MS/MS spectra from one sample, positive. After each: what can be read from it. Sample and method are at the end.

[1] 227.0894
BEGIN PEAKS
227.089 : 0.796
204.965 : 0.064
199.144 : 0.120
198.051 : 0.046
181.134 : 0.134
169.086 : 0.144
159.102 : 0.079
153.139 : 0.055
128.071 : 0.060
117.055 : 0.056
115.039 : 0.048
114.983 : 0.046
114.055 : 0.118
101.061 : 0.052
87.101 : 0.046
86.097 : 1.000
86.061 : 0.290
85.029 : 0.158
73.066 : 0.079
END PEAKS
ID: By mass alone: 117.055 C5H9O3+, 101.061 C5H9O2+, 86.061 C4H8NO+, 85.029 C4H5O2+, 73.066 C4H9O+. RT 3.1 min.

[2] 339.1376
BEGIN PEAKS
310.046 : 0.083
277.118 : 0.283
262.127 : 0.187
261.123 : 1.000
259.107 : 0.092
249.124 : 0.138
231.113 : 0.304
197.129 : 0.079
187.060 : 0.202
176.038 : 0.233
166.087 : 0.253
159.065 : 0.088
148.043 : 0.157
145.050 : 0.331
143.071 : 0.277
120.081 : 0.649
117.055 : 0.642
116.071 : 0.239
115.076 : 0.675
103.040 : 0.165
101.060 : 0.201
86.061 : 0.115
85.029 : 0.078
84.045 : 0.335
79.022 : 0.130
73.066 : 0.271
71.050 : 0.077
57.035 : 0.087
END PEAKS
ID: Candidate ion formulas, none certain: C16H23N2O4S+ (score 0.14, explains 93%). By mass alone: 120.081 C8H10N+, 117.055 C5H9O3+, 116.071 C5H10NO2+, 115.076 C6H11O2+, 103.040 C4H7O3+, 101.060 C5H9O2+, 86.061 C4H8NO+, 85.029 C4H5O2+, 84.045 C4H6NO+, 73.066 C4H9O+. RT 3.1 min.

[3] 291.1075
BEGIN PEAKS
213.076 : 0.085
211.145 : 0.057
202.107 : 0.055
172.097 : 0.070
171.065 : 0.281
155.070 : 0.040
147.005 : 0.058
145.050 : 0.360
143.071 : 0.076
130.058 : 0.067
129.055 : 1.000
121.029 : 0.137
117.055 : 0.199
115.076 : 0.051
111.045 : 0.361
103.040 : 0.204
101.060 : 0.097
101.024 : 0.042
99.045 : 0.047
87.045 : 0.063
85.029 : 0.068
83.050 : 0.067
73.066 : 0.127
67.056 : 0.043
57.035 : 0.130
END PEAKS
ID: Likely formula C12H18O8 ([M+H]+, ion C12H19O8+). RT 3.1 min.
Fragment ions: 73.066 C4H9O+; 83.050 C5H7O+; 85.029 C4H5O2+; 87.045 C4H7O2+; 99.045 C5H7O2+; 101.024 C4H5O3+; 101.060 C5H9O2+; 103.040 C4H7O3+; 111.045 C6H7O2+; 115.076 C6H11O2+; 117.055 C5H9O3+; 121.029 C7H5O2+; 129.055 C6H9O3+; 145.050 C6H9O4+; 155.070 C8H11O3+; 171.065 C8H11O4+; 213.076 C10H13O5+

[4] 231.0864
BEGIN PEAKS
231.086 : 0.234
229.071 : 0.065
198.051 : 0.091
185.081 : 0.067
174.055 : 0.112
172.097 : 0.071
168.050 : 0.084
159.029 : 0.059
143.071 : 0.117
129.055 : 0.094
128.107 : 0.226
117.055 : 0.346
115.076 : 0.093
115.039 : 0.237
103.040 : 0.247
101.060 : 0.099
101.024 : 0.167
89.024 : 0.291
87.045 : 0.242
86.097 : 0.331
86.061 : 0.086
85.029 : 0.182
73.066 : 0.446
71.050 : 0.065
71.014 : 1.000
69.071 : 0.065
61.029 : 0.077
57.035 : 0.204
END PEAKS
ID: Precursor loses C6H10O4 to 85.029. By mass alone: 129.055 C6H9O3+, 117.055 C5H9O3+, 115.076 C6H11O2+, 115.039 C5H7O3+, 103.040 C4H7O3+, 101.060 C5H9O2+, 101.024 C4H5O3+, 89.024 C3H5O3+, 87.045 C4H7O2+, 86.061 C4H8NO+, 85.029 C4H5O2+, 73.066 C4H9O+. RT 3.1 min.

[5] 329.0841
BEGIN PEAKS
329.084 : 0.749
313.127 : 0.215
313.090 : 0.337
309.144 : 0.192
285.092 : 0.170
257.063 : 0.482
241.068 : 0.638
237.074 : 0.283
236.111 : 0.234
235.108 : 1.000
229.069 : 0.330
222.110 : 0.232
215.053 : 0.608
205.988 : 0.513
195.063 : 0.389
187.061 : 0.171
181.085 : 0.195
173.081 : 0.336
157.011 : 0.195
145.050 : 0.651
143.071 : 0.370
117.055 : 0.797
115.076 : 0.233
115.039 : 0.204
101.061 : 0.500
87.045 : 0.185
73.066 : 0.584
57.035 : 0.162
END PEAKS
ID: By mass alone: 117.055 C5H9O3+, 115.076 C6H11O2+, 115.039 C5H7O3+, 101.061 C5H9O2+, 87.045 C4H7O2+. RT 3.1 min.

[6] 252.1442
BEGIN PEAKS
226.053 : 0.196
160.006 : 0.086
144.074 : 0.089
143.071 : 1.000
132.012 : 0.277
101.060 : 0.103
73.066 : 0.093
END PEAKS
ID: Likely formula C10H18O6 ([M+NH4]+, ion C10H22NO6+). RT 3.1 min.
Chance of each structure for C10H18O6 [M+NH4]+: 7-(2,3-dihydroxypropoxy)-7-oxoheptanoic acid, O=C(O)CCCCCC(=O)OCC(O)CO (in silico) (13%); O=C(O)CCCCCC(=O)OC(CO)CO (in silico) (4%); not listed (83%)
Fragment ions: 73.066 C4H9O+; 101.060 C5H9O2+

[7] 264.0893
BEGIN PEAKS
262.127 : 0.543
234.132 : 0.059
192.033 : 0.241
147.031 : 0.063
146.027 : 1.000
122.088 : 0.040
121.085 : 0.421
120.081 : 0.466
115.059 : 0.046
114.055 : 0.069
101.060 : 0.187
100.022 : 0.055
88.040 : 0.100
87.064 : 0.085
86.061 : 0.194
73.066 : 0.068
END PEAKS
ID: By mass alone: 120.081 C8H10N+, 114.055 C5H8NO2+, 101.060 C5H9O2+, 88.040 C3H6NO2+, 86.061 C4H8NO+. RT 3.1 min.

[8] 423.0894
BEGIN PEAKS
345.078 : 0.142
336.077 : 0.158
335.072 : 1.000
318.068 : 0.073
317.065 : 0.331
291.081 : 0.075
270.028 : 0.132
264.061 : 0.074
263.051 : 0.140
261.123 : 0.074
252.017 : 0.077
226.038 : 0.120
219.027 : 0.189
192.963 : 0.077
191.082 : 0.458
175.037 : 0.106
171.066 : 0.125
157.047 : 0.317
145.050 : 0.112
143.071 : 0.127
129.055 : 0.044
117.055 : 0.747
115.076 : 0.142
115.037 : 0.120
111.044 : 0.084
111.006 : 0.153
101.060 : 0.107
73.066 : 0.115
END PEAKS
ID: Tentative composition C17H20NaO11+. RT 3.1 min.
Fragment ions: 73.066 C4H9O+; 101.060 C5H9O2+; 111.006 C3H4NaO3+; 111.044 C6H7O2+; 115.037 C3H8NaO3+; 115.076 C6H11O2+; 117.055 C5H9O3+; 129.055 C6H9O3+; 145.050 C6H9O4+; 157.047 C5H10NaO4+; 171.066 C8H11O4+; 175.037 C8H8NaO3+; 192.963 C4HO9+; 219.027 C9H8NaO5+; 317.065 C14H14NaO7+

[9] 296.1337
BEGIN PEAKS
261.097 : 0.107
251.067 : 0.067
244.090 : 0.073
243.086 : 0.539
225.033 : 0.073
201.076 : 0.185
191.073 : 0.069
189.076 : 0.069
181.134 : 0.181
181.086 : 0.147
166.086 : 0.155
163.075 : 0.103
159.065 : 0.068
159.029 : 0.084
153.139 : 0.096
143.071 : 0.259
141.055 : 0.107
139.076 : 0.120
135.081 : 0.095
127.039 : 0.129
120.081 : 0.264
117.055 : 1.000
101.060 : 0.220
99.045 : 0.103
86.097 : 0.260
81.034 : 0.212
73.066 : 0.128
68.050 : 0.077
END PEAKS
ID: Precursor loses H2O + NH3 to 261.097. By mass alone: 135.081 C9H11O+, 127.039 C6H7O3+, 120.081 C8H10N+, 117.055 C5H9O3+, 101.060 C5H9O2+, 99.045 C5H7O2+, 86.097 C5H12N+, 81.034 C5H5O+, 73.066 C4H9O+, 68.050 C4H6N+. RT 3.1 min.

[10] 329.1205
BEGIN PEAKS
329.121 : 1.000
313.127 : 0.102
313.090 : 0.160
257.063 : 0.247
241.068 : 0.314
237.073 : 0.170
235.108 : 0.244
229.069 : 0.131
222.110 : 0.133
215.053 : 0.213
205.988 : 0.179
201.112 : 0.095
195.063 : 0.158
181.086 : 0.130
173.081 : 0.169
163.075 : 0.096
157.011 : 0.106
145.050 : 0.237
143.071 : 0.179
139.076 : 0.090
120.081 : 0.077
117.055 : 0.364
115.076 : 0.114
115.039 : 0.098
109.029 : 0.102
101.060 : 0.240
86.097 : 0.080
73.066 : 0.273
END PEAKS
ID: By mass alone: 120.081 C8H10N+, 117.055 C5H9O3+, 115.076 C6H11O2+, 115.039 C5H7O3+, 109.029 C6H5O2+, 101.060 C5H9O2+, 86.097 C5H12N+. RT 3.1 min.

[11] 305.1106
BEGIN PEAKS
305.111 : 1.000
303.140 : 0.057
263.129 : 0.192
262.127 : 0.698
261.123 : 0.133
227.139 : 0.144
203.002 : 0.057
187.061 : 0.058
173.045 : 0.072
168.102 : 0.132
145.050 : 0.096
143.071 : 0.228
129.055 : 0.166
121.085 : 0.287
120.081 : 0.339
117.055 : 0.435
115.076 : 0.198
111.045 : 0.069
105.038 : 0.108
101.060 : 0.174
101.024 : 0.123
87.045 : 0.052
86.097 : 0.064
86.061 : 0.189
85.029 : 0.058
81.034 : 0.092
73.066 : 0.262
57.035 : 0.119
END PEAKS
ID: By mass alone: 129.055 C6H9O3+, 120.081 C8H10N+, 117.055 C5H9O3+, 115.076 C6H11O2+, 111.045 C6H7O2+, 101.060 C5H9O2+, 101.024 C4H5O3+, 87.045 C4H7O2+, 86.097 C5H12N+, 86.061 C4H8NO+, 85.029 C4H5O2+, 81.034 C5H5O+, 73.066 C4H9O+. RT 3.1 min.

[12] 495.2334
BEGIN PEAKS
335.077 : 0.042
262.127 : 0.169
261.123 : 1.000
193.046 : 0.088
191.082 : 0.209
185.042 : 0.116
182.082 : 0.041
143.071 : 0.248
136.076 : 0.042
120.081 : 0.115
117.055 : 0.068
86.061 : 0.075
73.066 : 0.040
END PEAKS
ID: By mass alone: 120.081 C8H10N+, 117.055 C5H9O3+, 86.061 C4H8NO+. RT 3.1 min.

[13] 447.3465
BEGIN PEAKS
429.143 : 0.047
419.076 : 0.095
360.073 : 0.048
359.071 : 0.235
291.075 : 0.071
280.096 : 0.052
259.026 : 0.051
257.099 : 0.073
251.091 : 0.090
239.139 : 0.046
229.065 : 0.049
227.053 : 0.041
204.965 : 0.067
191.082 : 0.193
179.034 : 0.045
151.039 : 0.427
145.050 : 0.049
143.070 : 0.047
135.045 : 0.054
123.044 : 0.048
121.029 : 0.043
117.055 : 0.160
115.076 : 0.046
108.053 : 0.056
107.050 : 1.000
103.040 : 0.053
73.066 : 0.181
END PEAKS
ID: Candidate ion formulas, none certain: C28H47O4+ (score 0.43, explains 46%). By mass alone: 117.055 C5H9O3+, 107.050 C7H7O+, 103.040 C4H7O3+. RT 3.1 min.

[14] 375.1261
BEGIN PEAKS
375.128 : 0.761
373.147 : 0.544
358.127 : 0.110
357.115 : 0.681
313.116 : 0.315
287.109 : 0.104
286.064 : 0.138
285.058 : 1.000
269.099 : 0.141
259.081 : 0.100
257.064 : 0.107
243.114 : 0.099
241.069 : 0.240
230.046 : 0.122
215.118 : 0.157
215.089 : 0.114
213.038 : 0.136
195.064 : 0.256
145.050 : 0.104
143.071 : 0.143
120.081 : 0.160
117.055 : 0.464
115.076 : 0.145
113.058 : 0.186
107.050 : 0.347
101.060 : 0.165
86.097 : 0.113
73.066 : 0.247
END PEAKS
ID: Precursor loses C6H12O6 to 195.064. By mass alone: 120.081 C8H10N+, 117.055 C5H9O3+, 115.076 C6H11O2+, 107.050 C7H7O+, 101.060 C5H9O2+, 86.097 C5H12N+. RT 3.1 min.

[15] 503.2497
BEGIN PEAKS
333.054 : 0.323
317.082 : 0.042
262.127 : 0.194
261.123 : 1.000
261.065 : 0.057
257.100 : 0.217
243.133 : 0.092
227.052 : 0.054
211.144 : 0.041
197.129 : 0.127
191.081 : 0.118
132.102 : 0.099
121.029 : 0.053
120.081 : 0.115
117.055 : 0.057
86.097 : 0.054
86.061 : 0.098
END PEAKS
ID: By mass alone: 132.102 C6H14NO2+, 120.081 C8H10N+, 117.055 C5H9O3+, 86.097 C5H12N+, 86.061 C4H8NO+. RT 3.1 min.

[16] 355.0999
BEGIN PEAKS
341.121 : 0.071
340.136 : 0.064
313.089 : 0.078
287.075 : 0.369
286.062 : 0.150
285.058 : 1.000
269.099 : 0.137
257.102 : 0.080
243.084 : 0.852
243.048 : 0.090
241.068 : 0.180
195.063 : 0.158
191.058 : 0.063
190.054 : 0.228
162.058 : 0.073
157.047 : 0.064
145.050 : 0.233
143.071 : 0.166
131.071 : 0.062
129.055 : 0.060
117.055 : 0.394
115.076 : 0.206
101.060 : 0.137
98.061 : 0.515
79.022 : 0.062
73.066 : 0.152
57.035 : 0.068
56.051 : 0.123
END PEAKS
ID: By mass alone: 131.071 C6H11O3+, 117.055 C5H9O3+, 115.076 C6H11O2+, 101.060 C5H9O2+, 98.061 C5H8NO+. RT 3.1 min.

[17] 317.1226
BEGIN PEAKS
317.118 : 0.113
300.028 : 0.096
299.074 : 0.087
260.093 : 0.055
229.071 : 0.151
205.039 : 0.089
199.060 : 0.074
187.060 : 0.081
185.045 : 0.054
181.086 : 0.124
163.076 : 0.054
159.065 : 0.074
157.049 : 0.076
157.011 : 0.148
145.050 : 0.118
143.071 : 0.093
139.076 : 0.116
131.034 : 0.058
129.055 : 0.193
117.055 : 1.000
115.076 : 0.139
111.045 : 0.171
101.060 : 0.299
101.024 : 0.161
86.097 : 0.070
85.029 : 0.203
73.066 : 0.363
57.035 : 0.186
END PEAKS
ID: By mass alone: 129.055 C6H9O3+, 117.055 C5H9O3+, 115.076 C6H11O2+, 111.045 C6H7O2+, 101.060 C5H9O2+, 101.024 C4H5O3+, 86.097 C5H12N+, 85.029 C4H5O2+. RT 3.1 min.

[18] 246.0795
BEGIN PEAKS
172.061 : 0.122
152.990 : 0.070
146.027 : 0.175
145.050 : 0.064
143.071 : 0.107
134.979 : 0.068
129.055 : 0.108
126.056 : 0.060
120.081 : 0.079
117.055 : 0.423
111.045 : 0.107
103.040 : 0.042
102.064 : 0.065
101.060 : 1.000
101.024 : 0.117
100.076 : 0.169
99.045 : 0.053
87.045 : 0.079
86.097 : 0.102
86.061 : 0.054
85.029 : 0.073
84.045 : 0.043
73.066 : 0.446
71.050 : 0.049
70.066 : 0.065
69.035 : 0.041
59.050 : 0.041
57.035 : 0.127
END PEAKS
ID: Candidate ion formulas, none certain: C10H16NO4S+ (score 0.55, explains 73%). The first would be C10H15NO4S as [M+H]+. Under C10H16NO4S+: fragments: 172.061 C7H10NO4+, 146.027 C5H8NO2S+, 145.050 C6H9O4+, 129.055 C6H9O3+, 126.056 C6H8NO2+, 120.081 C8H10N+, 117.055 C5H9O3+, 111.045 C6H7O2+, 103.040 C4H7O3+, 101.060 C5H9O2+, 101.024 C4H5O3+, 100.076 C5H10NO+, 99.045 C5H7O2+, 87.045 C4H7O2+, 86.097 C5H12N+, 86.061 C4H8NO+, 85.029 C4H5O2+, 84.045 C4H6NO+, 73.066 C4H9O+, 71.050 C4H7O+, 70.066 C4H8N+, 69.035 C4H5O+, 57.035 C3H5O+. RT 3.1 min.

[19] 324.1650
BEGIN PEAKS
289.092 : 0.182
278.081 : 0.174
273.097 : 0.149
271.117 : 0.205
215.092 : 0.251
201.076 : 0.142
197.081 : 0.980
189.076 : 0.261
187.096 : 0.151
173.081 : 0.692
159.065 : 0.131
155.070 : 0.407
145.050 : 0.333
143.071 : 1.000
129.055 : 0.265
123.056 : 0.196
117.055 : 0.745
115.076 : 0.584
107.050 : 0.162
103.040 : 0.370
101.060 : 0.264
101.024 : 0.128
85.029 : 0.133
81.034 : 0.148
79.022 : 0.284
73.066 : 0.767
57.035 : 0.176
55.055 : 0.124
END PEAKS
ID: Candidate ion formulas, none certain: C13H26NO8+ (score 0.82, explains 82%). Under C13H26NO8+: fragment formulas: 271.117 C13H19O6+, 215.092 C10H15O5+, 197.081 C10H13O4+, 189.076 C8H13O5+, 187.096 C9H15O4+, 173.081 C8H13O4+, 159.065 C7H11O4+, 155.070 C8H11O3+, 145.050 C6H9O4+, 129.055 C6H9O3+, 117.055 C5H9O3+, 115.076 C6H11O2+, 107.050 C7H7O+, 103.040 C4H7O3+, 101.060 C5H9O2+, 101.024 C4H5O3+, 85.029 C4H5O2+, 81.034 C5H5O+, 73.066 C4H9O+. RT 3.1 min.

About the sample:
Source: Fusarium fujikuroi
Mass spectrometer: Q Exactive
Study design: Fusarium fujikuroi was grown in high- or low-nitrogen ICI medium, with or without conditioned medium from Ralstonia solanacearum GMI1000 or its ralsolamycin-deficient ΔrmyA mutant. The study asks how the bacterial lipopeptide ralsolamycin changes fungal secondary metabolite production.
Treatment: unconditioned medium control
Material: culture extract
Medium: high-nitrogen ICI medium (60 mM NH4NO3)
Title: Fusarium
